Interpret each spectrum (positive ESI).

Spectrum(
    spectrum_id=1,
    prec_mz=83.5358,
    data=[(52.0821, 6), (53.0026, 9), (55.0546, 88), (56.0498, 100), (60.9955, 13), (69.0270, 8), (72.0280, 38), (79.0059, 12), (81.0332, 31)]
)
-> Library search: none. No formula scored well. Elutes at 579 s.

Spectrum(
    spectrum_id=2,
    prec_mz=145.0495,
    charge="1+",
    data=[(53.0390, 5, "C4H5+ loss of C2H4O4"), (57.0338, 4, "C3H5O+ loss of C3H4O3"), (62.9293, 4), (71.0491, 26, "C4H7O+ loss of C2H2O3"), (81.0334, 9, "C5H5O+ loss of CH2O2 + H2O"), (84.9596, 4), (85.0284, 10, "C4H5O2+ loss of C2H4O2"), (87.0076, 6, "C3H3O3+ loss of C3H6O"), (97.0076, 8), (99.0440, 93, "C5H7O2+ loss of CH2O2"), (121.9662, 28), (122.0192, 100), (127.0389, 35, "C6H7O3+ loss of H2O"), (145.0496, 39, "C6H9O4+ (precursor)")]
)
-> The ion is C6H9O4+. Elutes at 573 s.

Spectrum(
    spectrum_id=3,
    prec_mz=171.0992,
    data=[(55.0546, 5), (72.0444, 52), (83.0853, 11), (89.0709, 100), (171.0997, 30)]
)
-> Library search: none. No formula scored well. Elutes at 569 s.

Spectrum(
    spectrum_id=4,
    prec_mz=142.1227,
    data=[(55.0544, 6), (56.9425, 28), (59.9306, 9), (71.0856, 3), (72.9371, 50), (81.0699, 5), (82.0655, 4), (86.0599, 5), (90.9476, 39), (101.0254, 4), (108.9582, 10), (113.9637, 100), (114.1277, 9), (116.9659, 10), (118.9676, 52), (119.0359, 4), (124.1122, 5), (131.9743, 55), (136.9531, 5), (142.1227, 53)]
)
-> Tentative composition C8H16NO+. Much of the strong signal is not assigned to this ion. Elutes at 569 s.

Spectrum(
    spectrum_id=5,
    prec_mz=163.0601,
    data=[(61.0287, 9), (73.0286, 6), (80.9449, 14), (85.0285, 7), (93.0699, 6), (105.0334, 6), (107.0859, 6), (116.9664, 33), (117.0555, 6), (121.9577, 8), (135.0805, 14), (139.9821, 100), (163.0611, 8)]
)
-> The ion is C6H11O5+. This ion alone may not settle the call. Much of the strong signal is not assigned to this ion. Elutes at 569 s.

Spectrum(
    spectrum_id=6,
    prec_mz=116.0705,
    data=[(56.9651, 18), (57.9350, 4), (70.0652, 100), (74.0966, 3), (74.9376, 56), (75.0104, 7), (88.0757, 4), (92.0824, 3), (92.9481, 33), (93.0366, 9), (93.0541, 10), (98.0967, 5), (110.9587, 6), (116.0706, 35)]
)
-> [M+H]+ of C5H9NO2; best candidate, uncertain: Proline, O=C(O)C1CCCN1. Elutes at 576 s.

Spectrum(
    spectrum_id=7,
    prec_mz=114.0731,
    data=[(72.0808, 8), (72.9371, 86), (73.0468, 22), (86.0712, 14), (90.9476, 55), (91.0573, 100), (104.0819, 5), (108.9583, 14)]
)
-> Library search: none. No formula scored well. Elutes at 580 s.

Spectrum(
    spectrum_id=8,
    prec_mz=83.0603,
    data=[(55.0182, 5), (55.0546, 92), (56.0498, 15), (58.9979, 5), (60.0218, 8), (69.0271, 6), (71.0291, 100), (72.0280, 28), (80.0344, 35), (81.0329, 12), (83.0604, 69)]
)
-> Likely formula C4H6N2 ([M+H]+, ion C4H7N2+). Elutes at 573 s.

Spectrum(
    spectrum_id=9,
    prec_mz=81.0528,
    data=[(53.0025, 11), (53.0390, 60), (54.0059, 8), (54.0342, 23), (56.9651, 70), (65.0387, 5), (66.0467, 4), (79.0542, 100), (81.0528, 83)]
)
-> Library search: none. No formula scored well. Elutes at 577 s.

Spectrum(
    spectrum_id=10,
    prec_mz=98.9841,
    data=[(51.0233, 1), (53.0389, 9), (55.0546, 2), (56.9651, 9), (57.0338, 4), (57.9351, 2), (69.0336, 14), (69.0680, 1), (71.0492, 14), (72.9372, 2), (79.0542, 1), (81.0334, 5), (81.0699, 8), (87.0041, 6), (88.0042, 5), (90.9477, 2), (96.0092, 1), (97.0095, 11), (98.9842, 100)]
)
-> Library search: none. No formula scored well. Elutes at 578 s.

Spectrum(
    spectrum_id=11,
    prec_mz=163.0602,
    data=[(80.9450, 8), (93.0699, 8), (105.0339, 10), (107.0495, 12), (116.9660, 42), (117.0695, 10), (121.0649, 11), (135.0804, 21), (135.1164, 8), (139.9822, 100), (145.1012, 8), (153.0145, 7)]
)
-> Tentative composition C6H11O5+. This ion alone may not settle the call. Much of the strong signal is not assigned to this ion. Elutes at 577 s.

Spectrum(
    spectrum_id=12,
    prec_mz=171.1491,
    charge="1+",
    data=[(55.0546, 3, "C4H7+"), (72.0444, 32, "C3H6NO+ loss of C6H13N"), (83.0855, 7, "C6H11+ loss of C3H8N2O"), (89.0709, 56, "C3H9N2O+ loss of C6H10"), (171.1492, 100, "C9H19N2O+ (precursor)")]
)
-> Likely formula C9H18N2O ([M+H]+, ion C9H19N2O+). Elutes at 577 s.
Possible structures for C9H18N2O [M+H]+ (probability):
3-Cyclohexyl-1,1-dimethylurea, CN(C)C(=O)NC1CCCCC1 (0.28)
none of these (0.72)

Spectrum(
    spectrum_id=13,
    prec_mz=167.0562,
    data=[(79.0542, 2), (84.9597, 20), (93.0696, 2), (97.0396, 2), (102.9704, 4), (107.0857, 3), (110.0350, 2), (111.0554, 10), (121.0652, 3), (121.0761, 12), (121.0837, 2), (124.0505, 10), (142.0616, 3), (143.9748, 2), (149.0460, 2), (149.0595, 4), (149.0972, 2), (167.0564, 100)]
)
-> Likely formula C6H6N4O2 ([M+H]+, ion C6H7N4O2+). Elutes at 578 s.

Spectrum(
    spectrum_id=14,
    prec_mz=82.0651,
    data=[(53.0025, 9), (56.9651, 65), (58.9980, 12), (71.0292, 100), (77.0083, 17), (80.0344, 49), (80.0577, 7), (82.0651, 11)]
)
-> The ion is C5H8N+. This ion alone may not settle the call. Much of the strong signal is not assigned to this ion. Elutes at 569 s.

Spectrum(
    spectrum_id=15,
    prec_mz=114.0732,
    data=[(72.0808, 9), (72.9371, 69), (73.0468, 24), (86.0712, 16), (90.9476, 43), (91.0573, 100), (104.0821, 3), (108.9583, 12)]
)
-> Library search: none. No formula scored well. Elutes at 573 s.

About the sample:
Organism or sample type: Homo sapiens
Sample: method: LC-MS/MS positive, data-dependent MS2 setting IE1; material: breast milk
Project: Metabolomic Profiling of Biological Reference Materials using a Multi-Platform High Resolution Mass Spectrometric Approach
